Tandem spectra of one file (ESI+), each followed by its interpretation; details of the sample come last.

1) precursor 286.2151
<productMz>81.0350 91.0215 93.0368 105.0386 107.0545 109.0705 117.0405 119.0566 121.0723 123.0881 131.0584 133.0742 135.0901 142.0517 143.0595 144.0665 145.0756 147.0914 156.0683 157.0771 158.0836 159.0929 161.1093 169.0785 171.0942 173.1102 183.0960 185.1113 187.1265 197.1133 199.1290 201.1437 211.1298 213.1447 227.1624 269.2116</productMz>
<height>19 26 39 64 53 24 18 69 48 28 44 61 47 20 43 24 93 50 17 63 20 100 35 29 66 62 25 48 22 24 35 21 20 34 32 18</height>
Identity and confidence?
Unassigned. Observed at 4.5 min.

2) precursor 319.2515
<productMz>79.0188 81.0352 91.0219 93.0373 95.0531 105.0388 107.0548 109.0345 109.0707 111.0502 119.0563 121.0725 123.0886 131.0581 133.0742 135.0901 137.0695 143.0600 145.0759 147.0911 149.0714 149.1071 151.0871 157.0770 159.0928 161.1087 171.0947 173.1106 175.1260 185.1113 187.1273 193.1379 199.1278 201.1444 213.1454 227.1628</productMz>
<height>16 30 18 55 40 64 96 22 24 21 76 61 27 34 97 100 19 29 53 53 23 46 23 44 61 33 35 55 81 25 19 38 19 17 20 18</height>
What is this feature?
By mass alone: 151.0871 C8H11N2O+. Observed at 4.8 min.

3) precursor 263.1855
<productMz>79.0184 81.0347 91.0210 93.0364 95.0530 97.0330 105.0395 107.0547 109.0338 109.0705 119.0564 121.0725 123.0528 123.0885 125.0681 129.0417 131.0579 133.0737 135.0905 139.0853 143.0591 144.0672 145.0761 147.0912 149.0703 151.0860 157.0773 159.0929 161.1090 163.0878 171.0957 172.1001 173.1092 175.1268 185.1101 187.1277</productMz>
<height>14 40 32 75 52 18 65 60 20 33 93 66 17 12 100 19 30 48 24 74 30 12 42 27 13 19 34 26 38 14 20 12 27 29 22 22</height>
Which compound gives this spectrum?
By mass alone: 145.0761 C9H9N2+. Observed at 4.8 min.

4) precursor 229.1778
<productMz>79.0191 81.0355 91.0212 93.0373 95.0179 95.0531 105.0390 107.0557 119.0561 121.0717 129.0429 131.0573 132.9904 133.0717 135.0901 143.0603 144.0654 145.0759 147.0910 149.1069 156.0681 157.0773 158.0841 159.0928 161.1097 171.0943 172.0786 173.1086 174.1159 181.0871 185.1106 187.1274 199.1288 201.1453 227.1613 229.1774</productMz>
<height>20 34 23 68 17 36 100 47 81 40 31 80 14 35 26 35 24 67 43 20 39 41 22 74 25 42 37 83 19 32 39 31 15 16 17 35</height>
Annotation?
Neutral losses: C2H4 to 201.1453. Observed at 5.0 min.

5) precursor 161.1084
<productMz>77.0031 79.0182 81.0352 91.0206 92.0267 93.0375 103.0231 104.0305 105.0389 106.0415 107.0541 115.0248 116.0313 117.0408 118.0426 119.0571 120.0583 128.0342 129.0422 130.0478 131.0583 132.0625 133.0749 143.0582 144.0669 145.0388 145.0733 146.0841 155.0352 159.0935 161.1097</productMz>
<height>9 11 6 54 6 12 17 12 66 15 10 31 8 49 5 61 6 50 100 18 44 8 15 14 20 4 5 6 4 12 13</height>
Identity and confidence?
Not annotated. Observed at 5.3 min.

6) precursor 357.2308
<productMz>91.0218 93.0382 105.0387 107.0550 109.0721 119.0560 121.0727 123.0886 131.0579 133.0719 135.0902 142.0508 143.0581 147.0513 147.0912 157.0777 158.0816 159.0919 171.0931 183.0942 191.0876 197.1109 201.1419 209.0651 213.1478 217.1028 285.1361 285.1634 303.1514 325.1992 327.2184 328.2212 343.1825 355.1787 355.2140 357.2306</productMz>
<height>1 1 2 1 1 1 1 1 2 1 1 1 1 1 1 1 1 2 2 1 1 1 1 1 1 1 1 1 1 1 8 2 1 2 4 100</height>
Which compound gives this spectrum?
Neutral losses: CH2O to 327.2184. Observed at 5.4 min.

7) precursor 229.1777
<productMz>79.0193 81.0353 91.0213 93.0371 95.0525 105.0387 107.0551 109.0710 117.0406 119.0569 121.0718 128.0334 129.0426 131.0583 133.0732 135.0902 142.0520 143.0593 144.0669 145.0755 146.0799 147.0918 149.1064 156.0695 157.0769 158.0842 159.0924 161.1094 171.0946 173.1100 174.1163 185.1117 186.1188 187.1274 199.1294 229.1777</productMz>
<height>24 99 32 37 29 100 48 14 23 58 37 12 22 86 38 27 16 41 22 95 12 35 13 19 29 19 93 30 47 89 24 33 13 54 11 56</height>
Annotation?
No confident match or formula. Observed at 5.4 min.

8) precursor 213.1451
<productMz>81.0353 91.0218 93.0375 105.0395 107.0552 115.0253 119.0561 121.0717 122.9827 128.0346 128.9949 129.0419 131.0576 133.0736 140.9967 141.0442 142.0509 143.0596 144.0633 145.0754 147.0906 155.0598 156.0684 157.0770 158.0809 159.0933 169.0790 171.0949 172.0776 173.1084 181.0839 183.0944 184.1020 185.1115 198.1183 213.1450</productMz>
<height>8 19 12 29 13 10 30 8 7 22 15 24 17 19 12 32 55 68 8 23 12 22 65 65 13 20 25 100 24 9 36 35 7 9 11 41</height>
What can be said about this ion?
Unknown. Observed at 5.4 min.

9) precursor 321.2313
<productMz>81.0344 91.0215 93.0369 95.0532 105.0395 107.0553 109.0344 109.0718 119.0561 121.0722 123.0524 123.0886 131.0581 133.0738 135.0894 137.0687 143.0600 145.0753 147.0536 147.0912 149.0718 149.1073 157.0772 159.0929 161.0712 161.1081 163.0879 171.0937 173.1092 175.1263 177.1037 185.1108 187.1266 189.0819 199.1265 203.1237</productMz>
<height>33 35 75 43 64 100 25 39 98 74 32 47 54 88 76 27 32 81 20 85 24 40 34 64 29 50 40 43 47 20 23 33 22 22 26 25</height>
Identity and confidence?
By mass alone: 149.1073 C9H13N2+, 143.0600 C9H7N2+. Observed at 5.6 min.

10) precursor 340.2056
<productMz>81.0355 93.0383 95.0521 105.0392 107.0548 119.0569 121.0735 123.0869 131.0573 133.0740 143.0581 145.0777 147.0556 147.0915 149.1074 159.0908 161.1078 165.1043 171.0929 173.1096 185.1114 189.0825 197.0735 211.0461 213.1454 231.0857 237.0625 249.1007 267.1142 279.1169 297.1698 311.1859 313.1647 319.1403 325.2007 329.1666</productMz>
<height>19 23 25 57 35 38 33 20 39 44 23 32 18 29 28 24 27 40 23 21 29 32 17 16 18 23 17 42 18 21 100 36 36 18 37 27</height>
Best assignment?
By mass alone: 149.1074 C9H13N2+. Observed at 5.8 min.

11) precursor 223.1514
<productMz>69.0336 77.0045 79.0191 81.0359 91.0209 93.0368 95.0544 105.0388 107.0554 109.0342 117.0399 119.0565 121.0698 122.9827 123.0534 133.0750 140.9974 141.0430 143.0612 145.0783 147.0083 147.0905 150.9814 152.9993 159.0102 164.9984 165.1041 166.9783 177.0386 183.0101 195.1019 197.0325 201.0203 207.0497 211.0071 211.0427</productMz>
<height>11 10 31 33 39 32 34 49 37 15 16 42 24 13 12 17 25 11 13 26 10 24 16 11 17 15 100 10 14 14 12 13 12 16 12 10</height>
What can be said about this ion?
No confident match or formula. Observed at 5.8 min.

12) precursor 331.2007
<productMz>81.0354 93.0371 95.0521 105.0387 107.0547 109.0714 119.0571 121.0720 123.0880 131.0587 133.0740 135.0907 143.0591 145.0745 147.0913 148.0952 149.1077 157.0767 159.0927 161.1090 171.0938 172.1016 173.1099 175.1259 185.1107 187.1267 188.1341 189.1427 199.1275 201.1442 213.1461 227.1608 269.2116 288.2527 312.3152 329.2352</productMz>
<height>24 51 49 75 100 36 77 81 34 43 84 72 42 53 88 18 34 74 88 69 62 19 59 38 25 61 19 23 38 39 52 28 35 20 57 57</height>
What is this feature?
By mass alone: 149.1077 C9H13N2+. Observed at 5.8 min.

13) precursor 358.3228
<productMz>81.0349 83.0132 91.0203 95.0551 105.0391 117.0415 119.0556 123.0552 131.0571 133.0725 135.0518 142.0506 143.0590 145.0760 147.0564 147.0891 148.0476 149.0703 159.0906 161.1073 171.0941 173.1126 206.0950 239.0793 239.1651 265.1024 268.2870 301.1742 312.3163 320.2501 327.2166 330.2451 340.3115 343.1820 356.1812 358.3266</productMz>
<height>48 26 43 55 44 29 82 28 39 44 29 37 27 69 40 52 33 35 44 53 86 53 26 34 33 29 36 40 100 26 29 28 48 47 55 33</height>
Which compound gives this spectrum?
Neutral losses: H2O to 340.3115, CH2O2 to 312.3163. By mass alone: 145.0760 C9H9N2+, 123.0552 C6H7N2O+, 83.0132 C4H3O2+. Observed at 5.9 min.

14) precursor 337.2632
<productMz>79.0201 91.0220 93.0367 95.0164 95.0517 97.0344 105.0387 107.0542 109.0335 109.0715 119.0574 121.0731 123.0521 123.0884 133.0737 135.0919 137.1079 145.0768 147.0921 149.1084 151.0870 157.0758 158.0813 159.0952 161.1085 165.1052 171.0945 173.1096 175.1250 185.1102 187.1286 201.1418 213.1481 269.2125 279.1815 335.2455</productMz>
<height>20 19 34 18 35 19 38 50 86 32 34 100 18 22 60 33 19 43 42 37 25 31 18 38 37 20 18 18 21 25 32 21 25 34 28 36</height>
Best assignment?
By mass alone: 137.1079 C8H13N2+. Observed at 6.1 min.

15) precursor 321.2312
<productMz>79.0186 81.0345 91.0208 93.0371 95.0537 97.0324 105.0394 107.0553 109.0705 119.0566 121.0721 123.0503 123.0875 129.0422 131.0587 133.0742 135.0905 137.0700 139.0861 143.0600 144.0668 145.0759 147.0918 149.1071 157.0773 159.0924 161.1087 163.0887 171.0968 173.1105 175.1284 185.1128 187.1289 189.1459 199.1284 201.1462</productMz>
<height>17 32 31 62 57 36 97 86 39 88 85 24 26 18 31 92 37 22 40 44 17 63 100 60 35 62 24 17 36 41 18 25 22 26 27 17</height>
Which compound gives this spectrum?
By mass alone: 149.1071 C9H13N2+, 145.0759 C9H9N2+, 143.0600 C9H7N2+. Observed at 6.3 min.

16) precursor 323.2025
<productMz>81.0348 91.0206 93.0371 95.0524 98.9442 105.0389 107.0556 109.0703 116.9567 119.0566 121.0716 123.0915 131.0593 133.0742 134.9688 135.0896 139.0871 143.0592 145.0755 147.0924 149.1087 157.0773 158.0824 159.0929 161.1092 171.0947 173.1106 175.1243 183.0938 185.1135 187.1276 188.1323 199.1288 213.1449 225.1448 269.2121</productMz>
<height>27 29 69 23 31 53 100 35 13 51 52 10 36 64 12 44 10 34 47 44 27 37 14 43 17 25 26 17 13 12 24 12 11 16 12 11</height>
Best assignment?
By mass alone: 123.0915 C7H11N2+. Observed at 6.3 min.

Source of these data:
Organism or sample type: Sarcophyton trocheliophorum
MS platform: maXis
Material: soft coral tissue, dried
Latitude and longitude as deposited: 7.54 N, 134.47 E
Method: C18 reverse phase, ESI positive, maXis
Extract: dichloromethane-methanol (1:1)
Data set: Sarcophyton coral samples from Palau
